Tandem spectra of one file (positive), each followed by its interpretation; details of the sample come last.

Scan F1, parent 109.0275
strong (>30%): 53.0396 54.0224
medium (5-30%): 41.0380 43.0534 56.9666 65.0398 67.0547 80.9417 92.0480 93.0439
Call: By mass alone: 53.0396 C4H5+, 43.0534 C3H7+. Formula: undetermined. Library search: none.

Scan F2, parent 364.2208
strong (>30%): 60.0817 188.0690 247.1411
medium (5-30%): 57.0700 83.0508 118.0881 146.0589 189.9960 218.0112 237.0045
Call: By mass alone: 60.0817 C3H10N+, 57.0700 C4H9+. Formula: undetermined. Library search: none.

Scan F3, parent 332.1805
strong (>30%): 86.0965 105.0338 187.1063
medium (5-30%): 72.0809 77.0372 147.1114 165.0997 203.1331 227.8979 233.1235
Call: Tentative composition C14H26N3O6+. The call may need more than this one scan.
Fragment ions: m/z 72.0809 C4H10N+; m/z 86.0965 C5H12N+; m/z 105.0338 C7H5O+; m/z 147.1114 C6H15N2O2+; m/z 187.1063 C8H15N2O3+

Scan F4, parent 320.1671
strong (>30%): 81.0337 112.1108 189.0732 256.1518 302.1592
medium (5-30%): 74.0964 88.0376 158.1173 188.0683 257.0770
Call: Mass differences fit CH2O2 + H2O to 256.1518. By mass alone: 112.1108 C7H14N+, 74.0964 C4H12N+. Candidate ion formulas, none certain: C12H27NNaO7+, score 0.24. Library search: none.

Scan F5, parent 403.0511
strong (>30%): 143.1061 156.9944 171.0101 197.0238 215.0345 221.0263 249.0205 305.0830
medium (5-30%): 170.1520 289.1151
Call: Formula: undetermined. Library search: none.

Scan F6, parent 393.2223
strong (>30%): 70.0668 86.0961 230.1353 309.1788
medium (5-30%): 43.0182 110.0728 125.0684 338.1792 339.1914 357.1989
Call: Mass differences fit 2 H2O to 357.1989, 3 H2O to 339.1914. By mass alone: 86.0961 C5H12N+, 43.0182 C2H3O+. Commonly read as 86.0961 (leucine or isoleucine immonium), though other structures fit. Formula: undetermined. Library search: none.

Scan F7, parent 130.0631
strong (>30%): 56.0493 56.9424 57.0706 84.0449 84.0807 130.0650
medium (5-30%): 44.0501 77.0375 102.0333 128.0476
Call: By mass alone: 102.0333 C7H4N+, 84.0449 C4H6NO+, 57.0706 C4H9+, 56.0493 C3H6N+, 44.0501 C2H6N+. Commonly read as 84.0449 (glutamate or glutamine fragment), though other structures fit. Formula: undetermined. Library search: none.

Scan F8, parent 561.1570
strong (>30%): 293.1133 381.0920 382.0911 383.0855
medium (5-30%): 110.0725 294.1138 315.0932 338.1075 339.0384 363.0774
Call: Mass differences fit C6H12O6 to 381.0920. Candidate ion formulas, none certain: C22H29N2O15+, score 0.09. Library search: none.

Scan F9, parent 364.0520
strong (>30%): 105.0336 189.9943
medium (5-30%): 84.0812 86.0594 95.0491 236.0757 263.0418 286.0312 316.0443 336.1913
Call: By mass alone: 86.0594 C4H8NO+, 84.0812 C5H10N+. Commonly read as 84.0812 (lysine or pipecolate immonium), though other structures fit. Candidate ion formulas, none certain: C13H18NO7S2+, score 0.42. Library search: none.

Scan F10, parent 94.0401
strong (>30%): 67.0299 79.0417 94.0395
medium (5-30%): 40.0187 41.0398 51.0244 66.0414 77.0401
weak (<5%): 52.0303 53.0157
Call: Tentative composition C4H4N3+.

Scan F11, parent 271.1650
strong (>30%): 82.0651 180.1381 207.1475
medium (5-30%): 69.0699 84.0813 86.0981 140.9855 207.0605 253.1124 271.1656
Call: Mass differences fit CH2O2 + H2O to 207.1475. By mass alone: 84.0813 C5H10N+, 82.0651 C5H8N+, 69.0699 C5H9+. Commonly read as 84.0813 (lysine or pipecolate immonium), though other structures fit. Candidate ion formulas, none certain: C13H23N2O4+, score 0.21. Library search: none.

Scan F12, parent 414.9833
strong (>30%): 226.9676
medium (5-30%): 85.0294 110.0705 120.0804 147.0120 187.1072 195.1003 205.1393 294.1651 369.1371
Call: By mass alone: 120.0804 C8H10N+, 85.0294 C4H5O2+. Commonly read as 120.0804 (phenylalanine immonium), though other structures fit. Candidate ion formulas, none certain: C12H17BrKN4O3S+, score 0.41. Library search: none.

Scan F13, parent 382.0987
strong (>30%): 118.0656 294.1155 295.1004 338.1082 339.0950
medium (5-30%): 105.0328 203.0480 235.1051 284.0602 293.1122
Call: Mass differences fit CO2 to 338.1082. By mass alone: 118.0656 C8H8N+. Formula: undetermined. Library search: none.

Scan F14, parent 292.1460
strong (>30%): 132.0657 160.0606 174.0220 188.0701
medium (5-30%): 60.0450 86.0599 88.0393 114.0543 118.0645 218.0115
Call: By mass alone: 118.0645 C8H8N+, 88.0393 C3H6NO2+, 86.0599 C4H8NO+, 60.0450 C2H6NO+. Formula: undetermined. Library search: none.

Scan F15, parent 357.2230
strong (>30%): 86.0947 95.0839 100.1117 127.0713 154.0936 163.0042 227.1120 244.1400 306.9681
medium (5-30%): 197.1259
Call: By mass alone: 100.1117 C6H14N+. Formula: undetermined. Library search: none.

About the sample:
Organism or sample type: Homo sapiens
Instrument: 6545 Q-TOF LC/MS
Study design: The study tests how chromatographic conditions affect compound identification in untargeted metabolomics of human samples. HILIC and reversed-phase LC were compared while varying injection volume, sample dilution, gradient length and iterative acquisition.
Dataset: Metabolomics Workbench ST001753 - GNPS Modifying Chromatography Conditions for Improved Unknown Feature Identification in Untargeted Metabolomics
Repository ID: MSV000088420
